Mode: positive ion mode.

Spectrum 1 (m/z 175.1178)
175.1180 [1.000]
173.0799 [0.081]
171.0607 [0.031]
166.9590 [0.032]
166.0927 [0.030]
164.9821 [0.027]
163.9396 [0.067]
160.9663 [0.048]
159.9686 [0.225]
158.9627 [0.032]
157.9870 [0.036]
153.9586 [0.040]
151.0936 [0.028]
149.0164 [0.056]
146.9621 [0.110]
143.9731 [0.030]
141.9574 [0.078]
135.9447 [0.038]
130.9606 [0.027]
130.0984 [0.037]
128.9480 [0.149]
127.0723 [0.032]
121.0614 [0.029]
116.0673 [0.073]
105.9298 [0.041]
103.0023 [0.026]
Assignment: The ion is C6H15N4O2+. This scan alone may not settle the call. Retention time: 0.3 min.

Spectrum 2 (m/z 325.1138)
323.1611 [0.136]
292.1158 [0.151]
287.0586 [0.181]
266.0645 [0.251]
237.0578 [0.171] (C8H13O8+ loss of C4H8O2)
212.1864 [0.171]
205.9592 [0.126]
195.0625 [0.126]
166.0254 [0.156]
164.0621 [0.151]
163.0597 [0.507] (C6H11O5+)
162.0415 [0.136]
161.0064 [0.156] (C5H5O6+)
160.0914 [0.492]
159.0278 [0.111] (C6H7O5+)
158.9753 [0.181] (CH3O9+)
146.0469 [0.276]
145.0481 [1.000] (C6H9O4+)
144.9378 [0.121]
130.0507 [0.166]
127.0377 [0.693] (C6H7O3+)
121.0564 [0.161]
116.0659 [0.176]
115.0350 [0.256]
109.0245 [0.101]
98.9831 [0.141]
86.0292 [0.116]
85.0268 [0.286] (C4H5O2+)
Assignment: Ion formula probably C12H21O10+. Confidence 0.86. Retention time: 0.3 min.

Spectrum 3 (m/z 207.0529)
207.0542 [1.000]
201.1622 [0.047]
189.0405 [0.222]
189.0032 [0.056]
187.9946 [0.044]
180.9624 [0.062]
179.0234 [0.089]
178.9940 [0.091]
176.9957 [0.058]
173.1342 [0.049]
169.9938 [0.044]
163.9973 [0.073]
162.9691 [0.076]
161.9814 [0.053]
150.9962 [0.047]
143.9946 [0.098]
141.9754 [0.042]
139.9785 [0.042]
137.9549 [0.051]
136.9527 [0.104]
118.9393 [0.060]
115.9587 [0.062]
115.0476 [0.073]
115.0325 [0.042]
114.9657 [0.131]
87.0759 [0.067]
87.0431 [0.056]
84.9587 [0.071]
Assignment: Precursor loses H2O to 189.0405. Fragments with one fitting formula: 87.0431 C4H7O2+. No formula scored well. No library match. Retention time: 0.7 min.

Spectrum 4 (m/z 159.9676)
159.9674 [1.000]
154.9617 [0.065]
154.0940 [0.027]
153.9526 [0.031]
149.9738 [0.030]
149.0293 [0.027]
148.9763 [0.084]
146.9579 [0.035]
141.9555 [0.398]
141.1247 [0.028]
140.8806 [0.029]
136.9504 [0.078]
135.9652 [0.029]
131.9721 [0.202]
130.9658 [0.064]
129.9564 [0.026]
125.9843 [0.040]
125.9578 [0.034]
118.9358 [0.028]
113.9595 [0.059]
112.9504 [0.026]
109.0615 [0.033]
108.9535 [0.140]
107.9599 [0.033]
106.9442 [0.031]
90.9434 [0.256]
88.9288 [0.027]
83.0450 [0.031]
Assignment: Precursor loses H2O to 141.9555, CO to 131.9721. No formula scored well. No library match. Retention time: 0.9 min.

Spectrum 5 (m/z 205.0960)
193.9434 [0.104]
190.0731 [0.092]
189.0735 [0.187]
188.0689 [1.000] (C11H10NO2+ loss of NH3)
178.9765 [0.088]
170.0620 [0.064]
170.0406 [0.072]
159.0883 [0.167]
146.0567 [0.335]
144.8883 [0.064]
144.0704 [0.052]
132.0742 [0.179]
130.0599 [0.088]
130.0428 [0.096]
118.0521 [0.112]
Assignment: [M+H]+ of C11H12N2O2, probably Tryptophan, NC(Cc1c[nH]c2ccccc12)C(=O)O. Likely class: Indoles and derivatives. This scan alone may not settle the call. Confidence 0.87. Retention time: 1.3 min.
Chance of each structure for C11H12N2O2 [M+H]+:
  0.87 Tryptophan, NC(Cc1c[nH]c2ccccc12)C(=O)O
  0.13 something else

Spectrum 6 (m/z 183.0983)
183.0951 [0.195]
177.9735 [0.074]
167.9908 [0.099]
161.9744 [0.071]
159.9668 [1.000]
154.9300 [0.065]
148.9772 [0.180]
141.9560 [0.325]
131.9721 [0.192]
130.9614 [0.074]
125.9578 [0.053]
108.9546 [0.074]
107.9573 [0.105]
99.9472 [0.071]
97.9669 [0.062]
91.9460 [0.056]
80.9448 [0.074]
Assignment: Likely inorganic or metal-containing ion. Confidence 0.80. Retention time: 1.3 min.

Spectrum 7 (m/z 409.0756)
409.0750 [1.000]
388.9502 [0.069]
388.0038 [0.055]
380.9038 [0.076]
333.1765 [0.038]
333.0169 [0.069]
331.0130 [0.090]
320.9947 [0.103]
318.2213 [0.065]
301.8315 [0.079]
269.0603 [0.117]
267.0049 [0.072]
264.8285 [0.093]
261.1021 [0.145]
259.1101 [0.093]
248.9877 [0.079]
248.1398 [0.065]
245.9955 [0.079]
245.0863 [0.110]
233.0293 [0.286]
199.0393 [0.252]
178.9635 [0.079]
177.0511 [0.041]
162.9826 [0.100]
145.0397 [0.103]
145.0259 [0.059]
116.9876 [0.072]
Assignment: Ion formula probably C16H18NaO11+. This scan alone may not settle the call. Retention time: 1.6 min.

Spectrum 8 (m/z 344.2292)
328.2021 [0.151]
327.2433 [0.062]
327.2000 [1.000] (C14H31O8+ loss of NH3)
301.9147 [0.100]
266.0283 [0.048]
195.1194 [0.158]
133.0831 [0.347]
131.0740 [0.065]
107.0642 [0.072]
91.0702 [0.065]
89.0547 [0.127]
Assignment: [M+NH4]+ of C14H30O8, probably heptaethylene glycol, OCCOCCOCCOCCOCCOCCOCCO. Likely class: Organooxygen compounds. This scan alone may not settle the call. Confidence 0.89. Retention time: 1.7 min.
Chance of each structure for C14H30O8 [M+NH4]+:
  0.89 heptaethylene glycol, OCCOCCOCCOCCOCCOCCOCCO
  0.11 something else

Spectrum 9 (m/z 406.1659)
406.1639 [0.285] (C24H24NO5+ (precursor))
391.0609 [0.041]
366.8719 [0.052]
339.3944 [0.050]
332.1456 [0.031]
331.1344 [0.063] (C22H19O3+ loss of C2H5NO2)
329.1134 [0.043] (C22H17O3+ loss of C2H7NO2)
305.9405 [0.044]
295.0181 [0.031]
277.1186 [0.105] (C19H17O2+)
261.1028 [0.033]
260.0923 [0.120] (C14H14NO4+)
259.1111 [0.403] (C19H15O+)
233.0965 [0.055] (C17H13O+)
233.0243 [0.135]
189.0314 [0.041]
178.0594 [0.102]
177.0531 [1.000] (C10H9O3+)
156.0777 [0.031]
149.0307 [0.041]
145.0738 [0.052]
145.0243 [0.087]
134.0350 [0.037]
130.0877 [0.050]
130.0506 [0.072] (C5H8NO3+)
117.0285 [0.091]
99.0757 [0.041]
76.0171 [0.076]
Assignment: Ion formula probably C24H24NO5+. This scan alone may not settle the call. Confidence 0.82. Retention time: 1.7 min.

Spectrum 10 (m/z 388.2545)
388.2581 [0.253]
386.6777 [0.026]
372.2322 [0.154]
371.2270 [1.000] (C16H35O9+ loss of NH3)
371.1776 [0.039]
353.2208 [0.022]
341.9334 [0.021]
327.2007 [0.033]
308.8826 [0.022]
285.1692 [0.027]
283.1772 [0.031]
265.1630 [0.035]
245.1258 [0.022]
189.1266 [0.021]
178.1235 [0.021]
178.0562 [0.029]
177.1105 [0.209]
177.0538 [0.043] (C10H9O3+)
148.1176 [0.027]
133.0826 [0.204]
90.0604 [0.070]
89.0553 [0.225]
Assignment: [M+NH4]+ of C16H34O9, probably Octaethylene glycol, OCCOCCOCCOCCOCCOCCOCCOCCO. Likely class: Organooxygen compounds. This scan alone may not settle the call. Confidence 0.85. Retention time: 1.8 min.
Chance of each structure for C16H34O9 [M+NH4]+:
  0.85 Octaethylene glycol, OCCOCCOCCOCCOCCOCCOCCOCCO
  0.15 something else

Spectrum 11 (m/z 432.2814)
432.2834 [0.344] (C18H42NO10+ (precursor))
417.2654 [0.102]
416.2583 [0.167]
415.2551 [1.000] (C18H39O10+ loss of NH3)
413.1475 [0.024]
397.2455 [0.053] (C18H37O9+ loss of H2O + NH3)
386.8169 [0.023]
371.2231 [0.021]
340.0058 [0.029]
338.0895 [0.029]
324.9717 [0.021]
265.1714 [0.040]
221.1410 [0.064]
219.1202 [0.024]
178.1147 [0.024]
177.1111 [0.090]
133.0833 [0.314]
119.0639 [0.027]
90.0600 [0.024]
89.0551 [0.127]
Assignment: [M+NH4]+ of C18H38O10, probably Nonaethylene glycol, OCCOCCOCCOCCOCCOCCOCCOCCOCCO. This scan alone may not settle the call. Confidence 0.81. Retention time: 2.0 min.
Chance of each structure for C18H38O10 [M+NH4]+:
  0.81 Nonaethylene glycol, OCCOCCOCCOCCOCCOCCOCCOCCOCCO
  0.19 something else

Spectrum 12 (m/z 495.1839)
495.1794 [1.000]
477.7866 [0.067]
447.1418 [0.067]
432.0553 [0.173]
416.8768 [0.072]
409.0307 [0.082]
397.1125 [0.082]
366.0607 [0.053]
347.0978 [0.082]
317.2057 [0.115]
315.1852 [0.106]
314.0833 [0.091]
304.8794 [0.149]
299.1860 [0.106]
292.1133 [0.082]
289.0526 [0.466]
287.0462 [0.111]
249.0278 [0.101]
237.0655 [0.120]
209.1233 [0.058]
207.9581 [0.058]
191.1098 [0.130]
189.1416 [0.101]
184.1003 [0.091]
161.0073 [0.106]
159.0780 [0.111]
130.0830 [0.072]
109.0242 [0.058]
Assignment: Ion formula probably C24H31O11+. This scan alone may not settle the call. Retention time: 2.2 min.

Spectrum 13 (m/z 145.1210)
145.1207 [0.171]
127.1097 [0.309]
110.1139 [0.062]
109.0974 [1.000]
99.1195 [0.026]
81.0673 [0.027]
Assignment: The ion is C8H17O2+. This scan alone may not settle the call. Retention time: 2.2 min.

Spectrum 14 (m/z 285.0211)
285.0215 [0.501] (C10H10ClN4O2S+ (precursor))
158.0039 [0.022]
157.0126 [0.038]
156.0100 [1.000] (C6H6NO2S+ (*S(=O)(=O)c1ccc(N)cc1))
130.0159 [0.086] (C4H5ClN3+ (*Nc1ccc(Cl)nn1))
109.0479 [0.024]
108.0419 [0.147]
Assignment: [M+H]+ of C10H9ClN4O2S, probably Sulfachloropyridazine, Nc1ccc(S(=O)(=O)Nc2ccc(Cl)nn2)cc1. Likely class: Benzene and substituted derivatives. Confidence 0.90. Retention time: 2.3 min.
Chance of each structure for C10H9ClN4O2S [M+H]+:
  0.90 Sulfachloropyridazine, Nc1ccc(S(=O)(=O)Nc2ccc(Cl)nn2)cc1
  0.04 Sulfaclozine, Nc1ccc(S(=O)(=O)Nc2cncc(Cl)n2)cc1
  0.06 something else

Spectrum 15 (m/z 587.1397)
587.1402 [1.000] (C26H28NaO14+ (precursor))
585.1304 [0.061]
584.1321 [0.039]
518.1091 [0.078]
496.1190 [0.055]
489.9590 [0.039]
474.0851 [0.039]
457.0861 [0.051]
455.0917 [0.276] (C21H20NaO10+)
443.0813 [0.051]
437.0834 [0.123]
423.0370 [0.043]
419.0569 [0.047]
407.0526 [0.039]
405.0441 [0.043]
402.4186 [0.045]
399.0417 [0.057]
388.0479 [0.041]
373.1713 [0.068]
370.0297 [0.047]
365.0684 [0.043]
357.0137 [0.049]
355.0810 [0.043]
351.0171 [0.049]
345.0302 [0.045] (C9H13O14+)
325.0191 [0.049] (C13H9O10+)
314.0723 [0.074]
181.1199 [0.057]
Assignment: [M+Na]+ of C26H28O14; a weak lead is Isovitexin 2''-O-arabinoside, O=c1cc(-c2ccc(O)cc2)oc2cc(O)c(C3OC(CO)C(O)C(O)C3OC3OCC(O)C(O)C3O)c(O)c12 or something close to it. This scan alone may not settle the call. Confidence 0.54. Retention time: 2.3 min.
Chance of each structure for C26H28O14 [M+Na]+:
  0.13 Isovitexin 2''-O-arabinoside, O=c1cc(-c2ccc(O)cc2)oc2cc(O)c(C3OC(CO)C(O)C(O)C3OC3OCC(O)C(O)C3O)c(O)c12
  0.06 O=c1cc(-c2ccc(O)cc2)oc2c(C3OC(CO)C(O)C(O)C3OC3OC(CO)C(O)C3O)c(O)cc(O)c12
  0.81 something else

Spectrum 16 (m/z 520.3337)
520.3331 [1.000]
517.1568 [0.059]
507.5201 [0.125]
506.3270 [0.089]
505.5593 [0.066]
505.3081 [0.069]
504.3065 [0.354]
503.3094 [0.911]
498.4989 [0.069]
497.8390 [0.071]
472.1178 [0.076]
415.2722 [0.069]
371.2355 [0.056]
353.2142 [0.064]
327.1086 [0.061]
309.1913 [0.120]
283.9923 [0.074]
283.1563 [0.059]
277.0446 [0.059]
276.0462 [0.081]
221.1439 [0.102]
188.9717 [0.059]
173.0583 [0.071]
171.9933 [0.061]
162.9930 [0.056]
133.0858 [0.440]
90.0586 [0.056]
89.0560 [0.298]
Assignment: Ion formula probably C22H50NO12+. This scan alone may not settle the call. Retention time: 2.3 min.

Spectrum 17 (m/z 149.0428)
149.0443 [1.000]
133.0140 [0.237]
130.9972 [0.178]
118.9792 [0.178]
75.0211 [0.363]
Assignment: Ion formula probably C4H6N4NaO+. This scan alone may not settle the call. Retention time: 2.4 min.

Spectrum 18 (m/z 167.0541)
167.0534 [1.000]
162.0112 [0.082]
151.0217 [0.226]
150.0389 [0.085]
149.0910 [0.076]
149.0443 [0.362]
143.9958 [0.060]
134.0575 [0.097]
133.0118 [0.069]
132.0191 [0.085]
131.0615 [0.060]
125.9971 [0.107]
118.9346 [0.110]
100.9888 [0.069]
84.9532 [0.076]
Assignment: Ion formula probably C5H11O6+. This scan alone may not settle the call. Retention time: 2.4 min.

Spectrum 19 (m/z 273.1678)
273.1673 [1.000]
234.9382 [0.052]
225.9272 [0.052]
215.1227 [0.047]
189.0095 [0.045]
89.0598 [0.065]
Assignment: The ion is C12H26NaO5+. Another ion of the same compound would help confirm this. Retention time: 2.4 min.

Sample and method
Organism: Citrus sinensis
Acquired on: maXis 4G
This injection: extract: ethanol (100%); material: leaf
Dataset: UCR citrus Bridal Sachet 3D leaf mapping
